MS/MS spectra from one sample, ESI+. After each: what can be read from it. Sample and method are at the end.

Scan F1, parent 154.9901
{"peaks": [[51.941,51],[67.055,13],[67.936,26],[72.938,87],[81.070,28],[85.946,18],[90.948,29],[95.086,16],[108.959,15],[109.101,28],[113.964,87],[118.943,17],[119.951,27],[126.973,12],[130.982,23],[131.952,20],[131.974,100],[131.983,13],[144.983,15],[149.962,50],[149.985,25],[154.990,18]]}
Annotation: Likely inorganic or metal-containing ion. The spectrum may be mixed. Retention 1156 s. Collision energy 30.

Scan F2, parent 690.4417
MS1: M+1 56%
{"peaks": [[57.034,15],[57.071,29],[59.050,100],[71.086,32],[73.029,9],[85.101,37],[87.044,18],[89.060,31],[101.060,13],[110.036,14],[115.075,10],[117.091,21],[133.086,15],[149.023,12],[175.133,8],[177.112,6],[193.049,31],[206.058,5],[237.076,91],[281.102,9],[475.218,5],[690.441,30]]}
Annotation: Low-mass fragments fit 117.091 C6H13O2+, 115.075 C6H11O2+, 101.060 C5H9O2+, 89.060 C4H9O2+, 87.044 C4H7O2+, 85.101 C6H13+, 73.029 C3H5O2+, 71.086 C5H11+, 59.050 C3H7O+, 57.071 C4H9+, 57.034 C3H5O+. Retention 864 s. Collision energy 30.

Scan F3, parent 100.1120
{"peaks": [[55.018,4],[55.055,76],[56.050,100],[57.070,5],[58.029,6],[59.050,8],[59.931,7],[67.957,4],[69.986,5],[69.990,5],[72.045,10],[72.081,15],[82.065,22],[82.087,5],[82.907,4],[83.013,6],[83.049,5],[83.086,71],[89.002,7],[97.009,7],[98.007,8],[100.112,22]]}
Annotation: Ion formula probably C6H14N+. This spectrum alone may not be enough to confirm it. The spectrum may be mixed. Retention 1142 s. Collision energy 30.
Peaks: m/z 55.055 C4H7+ (C2H7N lost) | m/z 56.050 C3H6N+ (C3H8 lost) | m/z 57.070 C4H9+ (C2H5N lost) | m/z 72.081 C4H10N+ (C2H4 lost) | m/z 83.086 C6H11+ (NH3 lost) | m/z 100.112 C6H14N+ precursor
Candidates for C6H13N [M+H]+, with the chance of each: 42% Cyclohexylamine, NC1CCCCC1 | 58% other

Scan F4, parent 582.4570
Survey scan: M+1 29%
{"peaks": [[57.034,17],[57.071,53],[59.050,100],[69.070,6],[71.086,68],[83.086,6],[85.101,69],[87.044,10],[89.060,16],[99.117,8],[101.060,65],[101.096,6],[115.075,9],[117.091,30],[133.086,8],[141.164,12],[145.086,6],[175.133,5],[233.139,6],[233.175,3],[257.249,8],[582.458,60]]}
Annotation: Ion C30H64NO9+, likely [M+NH4]+ of C30H60O9; structure open. Retention 901 s. Collision energy 30.
Peaks: m/z 57.034 C3H5O+ | m/z 57.071 C4H9+ | m/z 59.050 C3H7O+ | m/z 69.070 C5H9+ | m/z 71.086 C5H11+ | m/z 83.086 C6H11+ | m/z 85.101 C6H13+ | m/z 87.044 C4H7O2+ | m/z 89.060 C4H9O2+ | m/z 99.117 C7H15+ | m/z 101.060 C5H9O2+ | m/z 101.096 C6H13O+ | m/z 115.075 C6H11O2+ | m/z 117.091 C6H13O2+ | m/z 141.164 C10H21+ | m/z 145.086 C7H13O3+ | m/z 175.133 C9H19O3+ | m/z 233.139 C11H21O5+ | m/z 582.458 C30H64NO9+ precursor

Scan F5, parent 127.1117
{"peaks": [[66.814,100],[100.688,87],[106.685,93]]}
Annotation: Ion formula C8H15O+; adduct and structure open. Another ion of the same compound would help confirm this. Much of the strong signal is not assigned to this ion. The spectrum may be mixed. Retention 1154 s. Collision energy 30.

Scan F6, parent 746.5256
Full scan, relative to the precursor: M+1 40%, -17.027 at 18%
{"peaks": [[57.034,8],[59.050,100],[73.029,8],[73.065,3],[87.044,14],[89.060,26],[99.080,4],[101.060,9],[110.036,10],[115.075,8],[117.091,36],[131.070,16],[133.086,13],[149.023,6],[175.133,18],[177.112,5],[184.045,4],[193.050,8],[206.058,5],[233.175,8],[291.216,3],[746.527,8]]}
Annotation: Ion formula probably C36H76NO14+. This spectrum alone may not be enough to confirm it. Retention 794 s. Collision energy 30.
Peaks: m/z 57.034 C3H5O+ | m/z 59.050 C3H7O+ | m/z 73.029 C3H5O2+ | m/z 87.044 C4H7O2+ | m/z 89.060 C4H9O2+ | m/z 101.060 C5H9O2+ | m/z 110.036 C6H6O2+• | m/z 115.075 C6H11O2+ | m/z 117.091 C6H13O2+ | m/z 131.070 C6H11O3+ | m/z 149.023 C8H5O3+ | m/z 175.133 C9H19O3+ | m/z 177.112 C8H17O4+ | m/z 193.050 C10H9O4+ | m/z 233.175 C12H25O4+ | m/z 746.527 C36H76NO14+ precursor
Candidates for C36H72O14 [M+NH4]+, with the chance of each: 27% CCCCCCCCCCCC(=O)OCCOCCOCCOCCOCCOCCOCCOCCOCCOCCOCCOCCO | 73% other

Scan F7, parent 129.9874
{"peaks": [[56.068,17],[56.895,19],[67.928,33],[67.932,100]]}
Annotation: Likely inorganic or metal-containing ion. Retention 883 s. Collision energy 30.

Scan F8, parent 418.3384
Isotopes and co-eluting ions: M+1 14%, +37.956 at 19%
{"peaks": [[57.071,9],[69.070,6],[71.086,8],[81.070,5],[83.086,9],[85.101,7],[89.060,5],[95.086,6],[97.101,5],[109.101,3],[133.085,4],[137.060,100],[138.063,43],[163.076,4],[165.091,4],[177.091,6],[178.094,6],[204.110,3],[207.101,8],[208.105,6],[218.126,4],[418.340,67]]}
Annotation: Ion formula C27H45O3+; adduct and structure open. What was isolated is the M+1 isotope of that ion. Retention 840 s. Collision energy 30.

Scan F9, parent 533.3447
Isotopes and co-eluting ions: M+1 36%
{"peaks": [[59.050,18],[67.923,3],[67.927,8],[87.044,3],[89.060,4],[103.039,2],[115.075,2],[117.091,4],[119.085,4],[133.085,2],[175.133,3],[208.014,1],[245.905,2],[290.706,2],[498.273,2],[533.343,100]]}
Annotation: Ion C26H54KO8+, likely [M+K]+ of C26H54O8; structure open. Class: Organooxygen compounds. Another ion of the same compound would help confirm this. Retention 856 s. Collision energy 30.
Peaks: m/z 59.050 C3H7O+ | m/z 87.044 C4H7O2+ | m/z 89.060 C4H9O2+ | m/z 103.039 C4H7O3+ | m/z 115.075 C6H11O2+ | m/z 117.091 C6H13O2+ | m/z 119.085 C9H11+ | m/z 175.133 C9H19O3+ | m/z 533.343 C26H54KO8+ precursor

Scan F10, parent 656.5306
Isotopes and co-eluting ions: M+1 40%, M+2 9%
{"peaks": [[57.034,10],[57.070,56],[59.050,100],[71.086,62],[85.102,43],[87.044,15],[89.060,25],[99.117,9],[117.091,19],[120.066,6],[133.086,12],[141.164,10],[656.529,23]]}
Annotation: Ion C34H74NO10+, likely [M+NH4]+ of C34H70O10; structure open. Class: Organooxygen compounds. Retention 946 s. Collision energy 30.
Peaks: m/z 57.034 C3H5O+ | m/z 57.070 C4H9+ | m/z 59.050 C3H7O+ | m/z 71.086 C5H11+ | m/z 85.102 C6H13+ | m/z 87.044 C4H7O2+ | m/z 99.117 C7H15+ | m/z 117.091 C6H13O2+ | m/z 141.164 C10H21+ | m/z 656.529 C34H74NO10+ precursor

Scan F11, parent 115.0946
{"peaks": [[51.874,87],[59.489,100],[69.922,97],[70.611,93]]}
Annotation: Ion formula probably C6H12NO+. What was isolated is the M+1 isotope of that ion. The spectrum may be mixed. Retention 1115 s. Collision energy 30.

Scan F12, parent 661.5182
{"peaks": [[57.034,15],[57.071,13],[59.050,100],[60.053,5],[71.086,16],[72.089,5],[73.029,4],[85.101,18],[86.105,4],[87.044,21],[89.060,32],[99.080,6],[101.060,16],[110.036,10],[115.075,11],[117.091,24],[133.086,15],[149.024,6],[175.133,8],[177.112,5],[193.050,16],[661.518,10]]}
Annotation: Low-mass fragments fit 117.091 C6H13O2+, 115.075 C6H11O2+, 101.060 C5H9O2+, 99.080 C6H11O+, 89.060 C4H9O2+, 87.044 C4H7O2+, 85.101 C6H13+, 71.086 C5H11+, 59.050 C3H7O+, 57.071 C4H9+, 57.034 C3H5O+. The spectrum may be mixed. Retention 874 s. Collision energy 30.

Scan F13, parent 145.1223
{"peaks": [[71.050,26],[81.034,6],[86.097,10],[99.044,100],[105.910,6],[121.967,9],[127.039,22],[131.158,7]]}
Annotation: Low-mass fragments fit 86.097 C5H12N+, 71.050 C4H7O+. The spectrum may be mixed. Retention 1156 s. Collision energy 30.

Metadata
Mass spectrometer: Thermo Scientific Q Exactive Plus
